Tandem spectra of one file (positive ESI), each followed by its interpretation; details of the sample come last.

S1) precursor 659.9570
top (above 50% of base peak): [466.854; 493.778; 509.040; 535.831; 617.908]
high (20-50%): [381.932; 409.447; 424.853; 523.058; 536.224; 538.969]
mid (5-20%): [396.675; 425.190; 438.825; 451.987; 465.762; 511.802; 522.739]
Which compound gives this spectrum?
Reads as inorganic or metal-containing ion. It comes off at 1914 s.

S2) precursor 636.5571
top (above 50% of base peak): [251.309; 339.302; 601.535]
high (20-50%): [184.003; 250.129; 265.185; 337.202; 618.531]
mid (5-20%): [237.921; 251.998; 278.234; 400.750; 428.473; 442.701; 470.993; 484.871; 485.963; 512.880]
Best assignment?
Ion formula probably C39H74NO5+. A better scan would help confirm this. Some main peaks are unassigned, so the spectrum may be mixed. It comes off at 1914 s.

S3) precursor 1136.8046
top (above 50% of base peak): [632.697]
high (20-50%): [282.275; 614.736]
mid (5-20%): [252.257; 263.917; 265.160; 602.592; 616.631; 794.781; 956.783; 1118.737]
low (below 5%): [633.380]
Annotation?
Ion formula C60H114NO18+; adduct and structure open. A better scan would help confirm this. It comes off at 1914 s.

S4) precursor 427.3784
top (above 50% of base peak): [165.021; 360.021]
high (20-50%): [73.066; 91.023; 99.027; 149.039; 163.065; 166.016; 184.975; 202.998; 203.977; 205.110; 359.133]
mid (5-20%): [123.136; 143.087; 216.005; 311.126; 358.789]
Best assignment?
Ion formula C26H51O4+; adduct and structure open. A better scan would help confirm this. Some main peaks are unassigned, so the spectrum may be mixed. It comes off at 1914 s.

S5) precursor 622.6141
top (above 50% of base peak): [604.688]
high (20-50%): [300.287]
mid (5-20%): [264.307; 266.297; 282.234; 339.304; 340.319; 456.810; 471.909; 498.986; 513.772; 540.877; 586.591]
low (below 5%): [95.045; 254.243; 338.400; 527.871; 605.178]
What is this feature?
Ion formula probably C40H80NO3+. Another ion of the same compound would help confirm this. It comes off at 1914 s.

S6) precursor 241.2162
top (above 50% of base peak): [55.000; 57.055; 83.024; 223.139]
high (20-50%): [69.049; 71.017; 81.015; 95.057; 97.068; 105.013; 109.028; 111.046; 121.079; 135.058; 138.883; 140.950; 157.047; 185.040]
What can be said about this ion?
Ion formula probably C15H29O2+. Some main peaks are unassigned, so the spectrum may be mixed. It comes off at 1914 s.

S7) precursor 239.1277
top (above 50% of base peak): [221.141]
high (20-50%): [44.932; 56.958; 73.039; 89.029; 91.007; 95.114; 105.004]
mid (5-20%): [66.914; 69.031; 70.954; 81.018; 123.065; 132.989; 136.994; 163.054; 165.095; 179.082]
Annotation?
Unassigned. It comes off at 1914 s.

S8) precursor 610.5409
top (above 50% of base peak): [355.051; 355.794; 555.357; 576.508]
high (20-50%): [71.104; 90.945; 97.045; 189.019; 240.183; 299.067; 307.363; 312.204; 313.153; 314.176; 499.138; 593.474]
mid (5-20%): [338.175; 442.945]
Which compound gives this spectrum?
Ion formula probably C37H72NO5+. A better scan would help confirm this. Some main peaks are unassigned, so the spectrum may be mixed. It comes off at 1915 s.

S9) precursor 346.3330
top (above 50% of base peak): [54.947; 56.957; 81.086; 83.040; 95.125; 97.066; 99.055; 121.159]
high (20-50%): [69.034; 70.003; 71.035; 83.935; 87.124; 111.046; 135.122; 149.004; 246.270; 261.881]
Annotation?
Unknown. It comes off at 1915 s.

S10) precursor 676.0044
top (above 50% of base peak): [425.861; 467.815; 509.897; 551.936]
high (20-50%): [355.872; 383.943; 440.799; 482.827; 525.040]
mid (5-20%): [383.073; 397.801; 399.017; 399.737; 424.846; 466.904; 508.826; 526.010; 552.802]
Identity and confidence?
Reads as inorganic or metal-containing ion. It comes off at 1916 s.

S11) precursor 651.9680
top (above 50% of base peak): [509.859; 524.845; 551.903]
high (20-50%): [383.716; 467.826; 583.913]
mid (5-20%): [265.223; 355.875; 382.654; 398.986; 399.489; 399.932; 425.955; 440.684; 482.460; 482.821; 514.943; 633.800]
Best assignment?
Reads as inorganic or metal-containing ion. It comes off at 1916 s.

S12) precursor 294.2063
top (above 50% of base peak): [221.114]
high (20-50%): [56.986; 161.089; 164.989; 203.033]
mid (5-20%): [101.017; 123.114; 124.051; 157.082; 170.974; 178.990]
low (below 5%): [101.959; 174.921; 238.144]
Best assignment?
Ion formula probably C17H28NO3+. Some main peaks are unassigned, so the spectrum may be mixed. It comes off at 1916 s.

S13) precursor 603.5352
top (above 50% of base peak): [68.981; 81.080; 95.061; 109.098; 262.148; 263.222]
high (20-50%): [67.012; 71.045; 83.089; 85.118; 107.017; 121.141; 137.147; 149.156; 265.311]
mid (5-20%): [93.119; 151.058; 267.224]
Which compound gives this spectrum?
Ion formula probably C39H71O4+. It comes off at 1916 s.

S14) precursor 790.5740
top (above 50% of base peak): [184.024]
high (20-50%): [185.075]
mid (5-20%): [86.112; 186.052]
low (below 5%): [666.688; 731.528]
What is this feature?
Ion formula probably C46H81NO7P+. It comes off at 1917 s.

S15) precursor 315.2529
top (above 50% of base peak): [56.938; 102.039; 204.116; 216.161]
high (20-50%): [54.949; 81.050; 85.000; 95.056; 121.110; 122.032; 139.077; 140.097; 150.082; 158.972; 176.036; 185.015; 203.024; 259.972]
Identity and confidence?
Ion formula C18H35O4+; adduct and structure open. A better scan would help confirm this. Some main peaks are unassigned, so the spectrum may be mixed. It comes off at 1917 s.

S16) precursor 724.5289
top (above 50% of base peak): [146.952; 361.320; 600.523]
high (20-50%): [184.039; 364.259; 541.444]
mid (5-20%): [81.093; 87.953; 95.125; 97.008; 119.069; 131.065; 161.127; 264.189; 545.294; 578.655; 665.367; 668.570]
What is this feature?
Ion formula probably C41H75NO7P+. It comes off at 1917 s.

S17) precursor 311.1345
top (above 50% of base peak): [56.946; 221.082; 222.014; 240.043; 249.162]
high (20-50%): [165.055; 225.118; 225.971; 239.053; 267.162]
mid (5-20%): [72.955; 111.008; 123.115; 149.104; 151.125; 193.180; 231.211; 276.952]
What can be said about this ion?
Reads as siloxane background ion. A better scan would help confirm this. It comes off at 1917 s.

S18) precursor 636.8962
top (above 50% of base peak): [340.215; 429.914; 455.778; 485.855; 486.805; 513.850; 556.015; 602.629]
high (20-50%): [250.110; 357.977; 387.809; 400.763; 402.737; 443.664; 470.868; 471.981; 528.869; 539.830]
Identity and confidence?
Reads as inorganic or metal-containing ion. It comes off at 1917 s.

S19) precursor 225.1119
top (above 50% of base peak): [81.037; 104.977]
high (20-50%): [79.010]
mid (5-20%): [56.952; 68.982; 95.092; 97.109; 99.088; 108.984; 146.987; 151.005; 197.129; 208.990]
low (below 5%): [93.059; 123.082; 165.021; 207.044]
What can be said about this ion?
Ion formula C12H17O4+; adduct and structure open. A better scan would help confirm this. It comes off at 1917 s.

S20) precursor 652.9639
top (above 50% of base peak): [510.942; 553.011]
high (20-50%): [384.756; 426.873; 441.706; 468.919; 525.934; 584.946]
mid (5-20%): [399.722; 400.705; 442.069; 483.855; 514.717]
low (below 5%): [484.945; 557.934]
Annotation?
Reads as inorganic or metal-containing ion. It comes off at 1917 s.

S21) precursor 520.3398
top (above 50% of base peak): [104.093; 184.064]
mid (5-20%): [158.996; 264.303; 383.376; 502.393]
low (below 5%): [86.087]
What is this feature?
Ion formula C26H51NO7P+; adduct and structure open. A better scan would help confirm this. It comes off at 1917 s.

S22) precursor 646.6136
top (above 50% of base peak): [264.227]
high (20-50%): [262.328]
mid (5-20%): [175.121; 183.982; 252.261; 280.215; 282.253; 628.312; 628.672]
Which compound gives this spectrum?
Ion formula probably C42H80NO3+. A better scan would help confirm this. Some main peaks are unassigned, so the spectrum may be mixed. It comes off at 1918 s.

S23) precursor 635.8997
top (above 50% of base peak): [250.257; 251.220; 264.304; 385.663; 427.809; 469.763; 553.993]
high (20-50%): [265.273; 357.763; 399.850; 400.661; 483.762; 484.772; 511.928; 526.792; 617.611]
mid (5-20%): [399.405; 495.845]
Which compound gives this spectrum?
Reads as inorganic or metal-containing ion. It comes off at 1918 s.

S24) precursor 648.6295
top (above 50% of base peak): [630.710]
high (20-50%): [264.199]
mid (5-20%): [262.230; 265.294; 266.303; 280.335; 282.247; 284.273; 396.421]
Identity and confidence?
Ion formula probably C42H82NO3+. Another ion of the same compound would help confirm this. Some main peaks are unassigned, so the spectrum may be mixed. It comes off at 1918 s.

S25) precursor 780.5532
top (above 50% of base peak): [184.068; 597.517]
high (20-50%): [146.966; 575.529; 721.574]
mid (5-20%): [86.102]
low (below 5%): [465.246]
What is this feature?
Ion formula C44H79NO8P+; adduct and structure open. Some main peaks are unassigned, so the spectrum may be mixed. It comes off at 1918 s.

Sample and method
Source: Homo sapiens
Instrument: Orbitrap Eclipse
Sample: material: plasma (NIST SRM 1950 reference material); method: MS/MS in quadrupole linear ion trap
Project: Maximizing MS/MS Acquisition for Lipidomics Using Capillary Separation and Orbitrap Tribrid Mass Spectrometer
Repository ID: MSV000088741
